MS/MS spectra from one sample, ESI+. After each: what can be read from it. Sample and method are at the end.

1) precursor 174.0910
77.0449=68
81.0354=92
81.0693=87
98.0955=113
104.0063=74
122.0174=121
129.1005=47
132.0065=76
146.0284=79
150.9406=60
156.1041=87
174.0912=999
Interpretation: Tentative composition C11H12NO+. This scan alone may not settle the call. tR 1.7 min.

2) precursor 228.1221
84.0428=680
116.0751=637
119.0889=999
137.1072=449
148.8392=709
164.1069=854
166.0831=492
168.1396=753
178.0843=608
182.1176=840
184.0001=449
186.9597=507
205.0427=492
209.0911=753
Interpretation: Precursor loses CH2O2 + H2O to 164.1069. Low-mass fragments fit 137.1072 C8H13N2+. tR 1.8 min.

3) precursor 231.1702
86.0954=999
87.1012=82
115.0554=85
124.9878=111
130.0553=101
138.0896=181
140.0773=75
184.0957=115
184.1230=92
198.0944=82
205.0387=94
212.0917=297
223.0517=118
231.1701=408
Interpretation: C11H23N2O3+; most likely C11H22N2O3 as [M+H]+. No structure assigned. tR 1.9 min.
Peak assignments: 86.0954 C5H12N+ (C6H11NO3 lost); 231.1701 precursor

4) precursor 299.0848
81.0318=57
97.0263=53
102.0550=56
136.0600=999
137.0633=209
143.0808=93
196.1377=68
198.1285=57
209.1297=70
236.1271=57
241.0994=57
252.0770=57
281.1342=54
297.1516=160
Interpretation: Low-mass fragments fit 143.0808 C6H11N2O2+, 102.0550 C4H8NO2+. tR 2.0 min.

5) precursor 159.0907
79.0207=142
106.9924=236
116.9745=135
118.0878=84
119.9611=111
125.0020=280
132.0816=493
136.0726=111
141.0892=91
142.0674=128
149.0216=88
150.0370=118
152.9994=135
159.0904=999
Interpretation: Tentative composition C10H11N2+. This scan alone may not settle the call. tR 2.0 min.

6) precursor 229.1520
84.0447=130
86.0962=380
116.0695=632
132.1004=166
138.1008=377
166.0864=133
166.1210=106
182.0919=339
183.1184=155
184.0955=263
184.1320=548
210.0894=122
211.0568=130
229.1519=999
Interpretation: Low-mass fragments fit 116.0695 C5H10NO2+, 86.0962 C5H12N+. Often a marker: 86.0962 (leucine or isoleucine immonium); isomers are possible. tR 2.0 min.

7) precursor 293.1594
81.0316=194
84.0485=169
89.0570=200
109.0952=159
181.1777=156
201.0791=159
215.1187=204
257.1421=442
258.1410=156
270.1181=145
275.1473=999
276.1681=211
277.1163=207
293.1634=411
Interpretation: Precursor loses H2O to 275.1473. tR 2.0 min.

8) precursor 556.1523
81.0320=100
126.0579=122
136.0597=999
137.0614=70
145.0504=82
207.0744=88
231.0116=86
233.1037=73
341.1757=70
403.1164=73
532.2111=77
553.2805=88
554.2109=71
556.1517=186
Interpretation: Tentative composition C20H27N7O10P+. This scan alone may not settle the call. tR 2.1 min.
Peak assignments: 81.0320 C3H3N3+•; 136.0597 C4H10NO4+; 145.0504 C7H5N4+; 556.1517 precursor
Candidates for C20H26N7O10P [M+H]+, with the chance of each: Cc1cn(C2CC(OP(=O)(O)OCC3OC(n4cnc5c(N)ncnc54)CC3O)C(CO)O2)c(=O)[nH]c1=O 24%; Cc1cn(C2CC(O)C(COP(=O)(O)OC3CC(n4cnc5c(N)ncnc54)OC3CO)O2)c(=O)[nH]c1=O 7%; Cc1cn(C2CC(O)C(COP(=O)(O)OCC3OC(n4cnc5c(N)ncnc54)CC3O)O2)c(=O)[nH]c1=O 3%; Cc1cn(C2CC(O)C(COP(=O)(O)OC3CC(n4cnc5cnc(N)nc54)OC3CO)O2)c(=O)[nH]c1=O 3%; Cc1cn(C2CC(CO)C(OP(=O)(O)OCC3OC(n4cnc5c(N)ncnc54)CC3O)O2)c(=O)[nH]c1=O 3%; none of these 60%

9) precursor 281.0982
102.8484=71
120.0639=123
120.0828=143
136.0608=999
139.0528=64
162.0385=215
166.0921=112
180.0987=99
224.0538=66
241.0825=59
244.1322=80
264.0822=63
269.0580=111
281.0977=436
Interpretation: C10H13N6O4+; most likely C10H12N6O4 as [M+H]+. No structure assigned. This scan alone may not settle the call. tR 2.1 min.
Candidates for C10H12N6O4 [M+H]+, with the chance of each: 3-hydroxy-2-(7H-purin-6-ylcarbamoylamino)butanoic acid, CC(O)C(NC(=O)Nc1ncnc2nc[nH]c12)C(=O)O 22%; none of these 78%

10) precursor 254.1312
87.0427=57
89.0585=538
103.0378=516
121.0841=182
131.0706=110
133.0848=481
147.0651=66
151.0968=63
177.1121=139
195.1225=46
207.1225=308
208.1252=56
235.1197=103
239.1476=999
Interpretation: Unknown. tR 2.2 min.

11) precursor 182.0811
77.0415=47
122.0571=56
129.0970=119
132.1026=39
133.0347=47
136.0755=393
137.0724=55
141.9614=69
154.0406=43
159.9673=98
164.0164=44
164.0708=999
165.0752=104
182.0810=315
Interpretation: C9H12NO3+; most likely C9H11NO3 as [M+H]+. No structure assigned. This scan alone may not settle the call. tR 2.2 min.
Peak assignments: 136.0755 C8H10NO+ (CH2O2 lost); 164.0708 C9H10NO2+ (H2O lost); 182.0810 precursor

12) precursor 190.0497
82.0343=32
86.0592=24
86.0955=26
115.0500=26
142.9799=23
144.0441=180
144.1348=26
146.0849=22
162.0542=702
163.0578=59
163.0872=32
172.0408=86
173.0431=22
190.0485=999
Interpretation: Tentatively Kynurenic acid, O=C(O)c1cc(=O)c2ccccc2[nH]1 (C10H7NO3, [M+H]+). This scan alone may not settle the call. tR 2.2 min.
Peak assignments: 144.0441 C9H6NO+ (CH2O2 lost); 162.0542 C9H8NO2+ (CO lost); 190.0485 precursor
Candidates for C10H7NO3 [M+H]+, with the chance of each: Kynurenic acid, O=C(O)c1cc(=O)c2ccccc2[nH]1 54%; 8-hydroxy-2-quinolinecarboxylic acid, O=C(O)c1ccc2cccc(O)c2n1 10%; none of these 36%

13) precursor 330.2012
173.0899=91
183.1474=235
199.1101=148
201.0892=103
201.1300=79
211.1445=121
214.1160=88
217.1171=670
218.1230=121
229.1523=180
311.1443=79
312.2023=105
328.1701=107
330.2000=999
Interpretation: Tentative composition C15H28N3O5+. This scan alone may not settle the call. tR 2.2 min.

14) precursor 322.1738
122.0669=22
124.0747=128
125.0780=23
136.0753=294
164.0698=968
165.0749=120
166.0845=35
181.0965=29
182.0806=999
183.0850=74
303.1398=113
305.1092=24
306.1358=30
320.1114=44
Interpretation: Tentative composition C16H24N3O4+. tR 2.3 min.
Peak assignments: 124.0747 C7H10NO+ (C9H14N2O3 lost); 136.0753 C8H10NO+ (C8H14N2O3 lost); 164.0698 C9H10NO2+ (C7H14N2O2 lost); 182.0806 C9H12NO3+ (C7H12N2O lost)

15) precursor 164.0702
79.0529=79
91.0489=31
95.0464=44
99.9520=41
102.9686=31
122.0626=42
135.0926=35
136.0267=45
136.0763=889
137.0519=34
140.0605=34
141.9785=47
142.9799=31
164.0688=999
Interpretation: C9H10NO2+; most likely C9H9NO2 as [M+H]+. No structure assigned. This scan alone may not settle the call. tR 2.3 min.
Peak assignments: 136.0763 C8H10NO+ (CO lost); 164.0688 precursor
Candidates for C9H9NO2 [M+H]+, with the chance of each: 2-methyl-2,3-dihydrofuro[3,2-b]pyridine-6-carbaldehyde, CC1Cc2ncc(C=O)cc2O1 18%; 6-methyl-4H-1,2-benzoxazin-3-one, Cc1ccc2c(c1)CC(=O)NO2 4%; 6-acetyl-4-methylpyridine-3-carbaldehyde, CC(=O)c1cc(C)c(C=O)cn1 3%; none of these 75%

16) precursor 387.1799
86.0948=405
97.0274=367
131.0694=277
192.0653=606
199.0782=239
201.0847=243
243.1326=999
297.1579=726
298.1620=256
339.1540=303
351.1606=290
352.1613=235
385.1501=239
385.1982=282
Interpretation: Not annotated. tR 2.3 min.

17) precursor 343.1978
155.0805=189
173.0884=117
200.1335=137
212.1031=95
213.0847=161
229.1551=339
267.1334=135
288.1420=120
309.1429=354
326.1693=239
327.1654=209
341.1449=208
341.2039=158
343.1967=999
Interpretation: Tentative composition C15H27N4O5+. This scan alone may not settle the call. tR 2.3 min.

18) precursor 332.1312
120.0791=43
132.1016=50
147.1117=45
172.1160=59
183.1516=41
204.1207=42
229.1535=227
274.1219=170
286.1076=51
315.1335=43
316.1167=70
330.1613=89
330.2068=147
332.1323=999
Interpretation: Low-mass fragments fit 147.1117 C6H15N2O2+. tR 2.3 min.

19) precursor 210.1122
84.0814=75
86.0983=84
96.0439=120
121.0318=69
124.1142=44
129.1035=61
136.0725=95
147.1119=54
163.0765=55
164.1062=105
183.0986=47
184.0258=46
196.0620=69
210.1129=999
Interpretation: C11H16NO3+; most likely C11H15NO3 as [M+H]+. No structure assigned. tR 2.3 min.

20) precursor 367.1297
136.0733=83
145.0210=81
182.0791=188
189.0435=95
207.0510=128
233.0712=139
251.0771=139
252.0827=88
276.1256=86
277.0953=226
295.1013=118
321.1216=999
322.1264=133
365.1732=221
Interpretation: Tentative composition C20H19N2O5+. This scan alone may not settle the call. tR 2.4 min.
Peak assignments: 207.0510 C10H9NO4+•; 233.0712 C15H9N2O+ (C5H10O4 lost); 251.0771 C12H13NO5+•; 277.0953 C17H13N2O2+ (C3H6O3 lost); 321.1216 C19H17N2O3+ (CH2O2 lost)

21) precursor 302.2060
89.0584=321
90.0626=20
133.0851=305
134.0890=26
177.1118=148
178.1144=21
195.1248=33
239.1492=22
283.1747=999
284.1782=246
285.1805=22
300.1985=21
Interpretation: Reads as magnesium adduct ion (MgC16H31O2Na+). tR 2.4 min.

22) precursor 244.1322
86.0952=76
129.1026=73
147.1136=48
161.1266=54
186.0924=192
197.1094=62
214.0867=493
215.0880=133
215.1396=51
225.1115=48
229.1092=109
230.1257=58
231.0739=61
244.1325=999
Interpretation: Tentative composition C15H18NO2+. tR 2.4 min.

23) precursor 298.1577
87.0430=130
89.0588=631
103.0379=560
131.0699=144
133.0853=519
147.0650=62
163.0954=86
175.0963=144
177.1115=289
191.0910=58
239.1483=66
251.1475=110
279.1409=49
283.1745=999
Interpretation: Low-mass fragments fit 89.0588 C4H9O2+, 87.0430 C4H7O2+. Often a marker: 89.0588 (polyethylene glycol unit); isomers are possible. tR 2.4 min.

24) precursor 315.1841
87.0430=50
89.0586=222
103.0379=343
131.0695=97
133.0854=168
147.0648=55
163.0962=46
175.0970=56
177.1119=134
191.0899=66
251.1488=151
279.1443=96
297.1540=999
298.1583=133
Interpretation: Reads as magnesium adduct ion (MgC15H31O3S+). tR 2.4 min.

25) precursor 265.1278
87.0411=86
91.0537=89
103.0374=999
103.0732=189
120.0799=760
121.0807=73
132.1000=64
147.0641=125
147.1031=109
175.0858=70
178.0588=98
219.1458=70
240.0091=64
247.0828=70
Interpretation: Low-mass fragments fit 120.0799 C8H10N+. Often a marker: 120.0799 (phenylalanine immonium); isomers are possible. Tentative formulas, best first: C12H17N4O3+ (score 0.44, explains 66%). tR 2.4 min.

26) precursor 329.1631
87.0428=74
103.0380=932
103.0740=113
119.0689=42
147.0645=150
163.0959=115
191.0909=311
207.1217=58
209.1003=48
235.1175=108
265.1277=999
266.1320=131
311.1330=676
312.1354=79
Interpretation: Low-mass fragments fit 103.0380 C4H7O3+, 87.0428 C4H7O2+. tR 2.4 min.

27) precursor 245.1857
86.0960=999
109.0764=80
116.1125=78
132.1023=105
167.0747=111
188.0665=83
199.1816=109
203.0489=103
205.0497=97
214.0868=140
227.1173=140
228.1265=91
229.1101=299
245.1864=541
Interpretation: C12H25N2O3+; most likely C12H24N2O3 as [M+H]+. No structure assigned. tR 2.4 min.
Peak assignments: 86.0960 C5H12N+ (C7H13NO3 lost); 109.0764 C6H9N2+ (C6H16O3 lost); 132.1023 C6H14NO2+ (C6H11NO lost); 245.1864 precursor
Candidates for C12H24N2O3 [M+H]+, with the chance of each: Leucylleucine, CC(C)CC(N)C(=O)NC(CC(C)C)C(=O)O 19%; H-Leu-Ile-OH, CCC(C)C(NC(=O)C(N)CC(C)C)C(=O)O 11%; H-Ile-Leu-OH, CCC(C)C(N)C(=O)NC(CC(C)C)C(=O)O 4%; none of these 66%

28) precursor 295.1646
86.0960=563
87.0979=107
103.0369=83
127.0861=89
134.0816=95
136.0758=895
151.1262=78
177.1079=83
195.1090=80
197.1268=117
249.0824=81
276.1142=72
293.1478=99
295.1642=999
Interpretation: C15H23N2O4+; most likely C15H22N2O4 as [M+H]+. No structure assigned. tR 2.5 min.
Peak assignments: 86.0960 C5H12N+; 127.0861 C6H11N2O+ (C9H12O3 lost); 134.0816 C5H12NO3+ (C10H11NO lost); 136.0758 C8H10NO+ (C7H13NO3 lost); 197.1268 C10H17N2O2+ (C5H6O2 lost); 295.1642 precursor

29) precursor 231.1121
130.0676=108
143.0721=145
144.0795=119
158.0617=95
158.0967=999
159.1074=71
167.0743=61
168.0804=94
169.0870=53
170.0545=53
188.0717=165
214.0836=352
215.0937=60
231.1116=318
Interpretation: Likely Tetrahydroharman-3-carboxylic acid, CC1NC(C(=O)O)Cc2c1[nH]c1ccccc21 (C13H14N2O2, [M+H]+). This scan alone may not settle the call. tR 2.5 min.
Peak assignments: 143.0721 C10H9N+•; 144.0795 C10H10N+ (C3H5NO2 lost); 158.0967 C11H12N+ (C2H3NO2 lost); 168.0804 C12H10N+ (CH5NO2 lost); 231.1116 precursor
Candidates for C13H14N2O2 [M+H]+, with the chance of each: Tetrahydroharman-3-carboxylic acid, CC1NC(C(=O)O)Cc2c1[nH]c1ccccc21 77%; none of these 23%

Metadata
Organism: Homo sapiens
Acquired on: maXis
Study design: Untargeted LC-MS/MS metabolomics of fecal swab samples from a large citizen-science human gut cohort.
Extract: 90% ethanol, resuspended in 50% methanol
Material: feces
Project: AmericanGut3K dataset
